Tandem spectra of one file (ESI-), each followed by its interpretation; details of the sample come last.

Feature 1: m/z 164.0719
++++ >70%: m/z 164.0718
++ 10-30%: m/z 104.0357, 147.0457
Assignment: Likely formula C9H11NO2 ([M-H]-, ion C9H10NO2-). A better scan would help confirm this. tR 4.8 min. Energy setting: 10.
Peak formulas, by exact mass: 147.0457 C9H7O2- loss of NH3; 164.0718 C9H10NO2- precursor

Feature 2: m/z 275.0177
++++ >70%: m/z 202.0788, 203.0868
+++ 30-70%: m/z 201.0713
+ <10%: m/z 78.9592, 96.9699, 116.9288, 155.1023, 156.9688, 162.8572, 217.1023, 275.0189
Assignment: Composition C6H12O10P-; not identified further. Some main peaks are unassigned, so the spectrum may be mixed. tR 4.8 min. Energy setting: 30.

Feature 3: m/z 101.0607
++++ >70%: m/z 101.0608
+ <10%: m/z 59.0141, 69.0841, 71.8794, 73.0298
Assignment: Likely formula C5H10O2 ([M-H]-, ion C5H9O2-). The spectrum may be mixed. tR 4.8 min. Energy setting: 50.
Peak formulas, by exact mass: 59.0141 C2H3O2- loss of C3H6; 73.0298 C3H5O2- loss of C2H4; 101.0608 C5H9O2- precursor
Chance of each structure for C5H10O2 [M-H]-: 2-methylcyclobutane-1,1-diol, CC1CCC1(O)O, p=37%; Ethyl propionate, CCOC(=O)CC, p=5%; something else, p=58%

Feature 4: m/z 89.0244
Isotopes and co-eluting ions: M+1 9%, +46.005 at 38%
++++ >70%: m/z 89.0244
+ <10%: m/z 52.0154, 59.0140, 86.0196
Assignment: Likely formula C3H6O3 ([M-H]-, ion C3H5O3-). tR 4.8 min. Energy setting: 30.

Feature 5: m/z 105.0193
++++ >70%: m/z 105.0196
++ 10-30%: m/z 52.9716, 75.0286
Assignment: Composition C3H5O4-; not identified further. A better scan would help confirm this. tR 4.8 min. Energy setting: 30.

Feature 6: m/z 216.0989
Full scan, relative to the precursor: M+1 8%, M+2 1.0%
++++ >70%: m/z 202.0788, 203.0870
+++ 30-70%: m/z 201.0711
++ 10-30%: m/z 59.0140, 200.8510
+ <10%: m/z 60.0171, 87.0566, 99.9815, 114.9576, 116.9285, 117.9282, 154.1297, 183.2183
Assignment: Tentative composition C8H14N3O4-. Some main peaks are unassigned, so the spectrum may be mixed. tR 4.8 min. Energy setting: 50.

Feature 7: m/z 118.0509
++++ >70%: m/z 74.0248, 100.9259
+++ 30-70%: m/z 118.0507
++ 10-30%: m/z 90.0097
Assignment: [M-H]- of C4H9NO3; best candidate, uncertain: threonine, CC(O)C(N)C(=O)O. The spectrum may be mixed. tR 4.8 min. Energy setting: 25.

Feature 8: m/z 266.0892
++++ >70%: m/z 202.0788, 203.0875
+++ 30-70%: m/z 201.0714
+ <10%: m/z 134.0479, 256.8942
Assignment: Tentative composition C10H12N5O4-. Some main peaks are unassigned, so the spectrum may be mixed. tR 4.8 min. Energy setting: 50.

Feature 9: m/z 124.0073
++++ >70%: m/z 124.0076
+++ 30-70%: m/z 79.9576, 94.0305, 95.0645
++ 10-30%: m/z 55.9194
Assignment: Composition C2H6NO3S-; not identified further. Possibly formed in the source. The spectrum may be mixed. tR 4.8 min. Energy setting: 30.

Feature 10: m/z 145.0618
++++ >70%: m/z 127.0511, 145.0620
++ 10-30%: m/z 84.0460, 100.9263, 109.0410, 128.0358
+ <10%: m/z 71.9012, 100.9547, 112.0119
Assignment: [M-H]- of C5H10N2O3, probably Glutamine, NC(=O)CCC(N)C(=O)O. tR 4.8 min. Energy setting: 30.
Peak formulas, by exact mass: 84.0460 C4H6NO- loss of CH3NO2; 109.0410 C5H5N2O- loss of 2 H2O; 127.0511 C5H7N2O2- loss of H2O; 128.0358 C5H6NO3- loss of NH3; 145.0620 C5H9N2O3- precursor
Chance of each structure for C5H10N2O3 [M-H]-: Glutamine, NC(=O)CCC(N)C(=O)O, p=72%; something else, p=28%

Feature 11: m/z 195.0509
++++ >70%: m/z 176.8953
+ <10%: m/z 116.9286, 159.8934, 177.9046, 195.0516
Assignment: Tentative composition C6H11O7-. The spectrum may be mixed. tR 4.8 min. Energy setting: 30.

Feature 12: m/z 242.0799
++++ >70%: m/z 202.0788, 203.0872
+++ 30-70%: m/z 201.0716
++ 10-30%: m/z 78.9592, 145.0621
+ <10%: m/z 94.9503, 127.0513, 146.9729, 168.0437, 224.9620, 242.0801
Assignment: Composition C7H17NO6P-; not identified further. A better scan would help confirm this. Some main peaks are unassigned, so the spectrum may be mixed. The spectrum may be mixed. tR 4.8 min. Energy setting: 50.

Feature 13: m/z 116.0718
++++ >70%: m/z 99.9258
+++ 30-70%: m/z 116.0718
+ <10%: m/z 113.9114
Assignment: Composition C5H10NO2-; not identified further. A better scan would help confirm this. tR 4.8 min. Energy setting: 30.

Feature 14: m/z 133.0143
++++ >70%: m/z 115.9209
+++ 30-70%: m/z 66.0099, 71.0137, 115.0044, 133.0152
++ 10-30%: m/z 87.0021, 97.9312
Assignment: Likely formula C4H6O5 ([M-H]-, ion C4H5O5-). tR 4.8 min. Energy setting: 40.

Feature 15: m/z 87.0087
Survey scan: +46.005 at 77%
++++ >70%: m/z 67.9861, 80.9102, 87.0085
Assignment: Tentative composition C3H3O3-. This ion alone may not settle the call. tR 4.9 min. Energy setting: 20.

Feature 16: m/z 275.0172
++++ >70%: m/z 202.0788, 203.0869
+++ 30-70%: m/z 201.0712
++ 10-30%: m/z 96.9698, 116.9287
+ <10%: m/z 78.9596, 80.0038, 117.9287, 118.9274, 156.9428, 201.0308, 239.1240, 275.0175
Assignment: Composition C6H12O10P-; not identified further. Some main peaks are unassigned, so the spectrum may be mixed. The spectrum may be mixed. tR 4.9 min. Energy setting: 30.

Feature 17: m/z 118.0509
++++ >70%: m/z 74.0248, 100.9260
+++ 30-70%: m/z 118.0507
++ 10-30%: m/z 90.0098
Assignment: Composition C4H8NO3-; not identified further. The spectrum may be mixed. tR 4.9 min. Energy setting: 25.

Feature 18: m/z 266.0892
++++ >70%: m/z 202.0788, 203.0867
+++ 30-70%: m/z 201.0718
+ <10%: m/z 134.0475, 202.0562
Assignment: Tentative composition C10H12N5O4-. Some main peaks are unassigned, so the spectrum may be mixed. tR 4.9 min. Energy setting: 50.

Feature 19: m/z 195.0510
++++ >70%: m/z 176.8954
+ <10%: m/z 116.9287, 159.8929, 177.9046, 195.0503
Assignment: Tentative composition C6H11O7-. The spectrum may be mixed. tR 4.9 min. Energy setting: 30.

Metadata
MS platform: Thermo Orbitrap Exploris 120
Run type: pooled QC
Sample: material: Colon; chromatography: HILIC; Atlantis Premier BEH Z-HILIC Column (2.1 × 100 mm, 1.7 μm)
Project: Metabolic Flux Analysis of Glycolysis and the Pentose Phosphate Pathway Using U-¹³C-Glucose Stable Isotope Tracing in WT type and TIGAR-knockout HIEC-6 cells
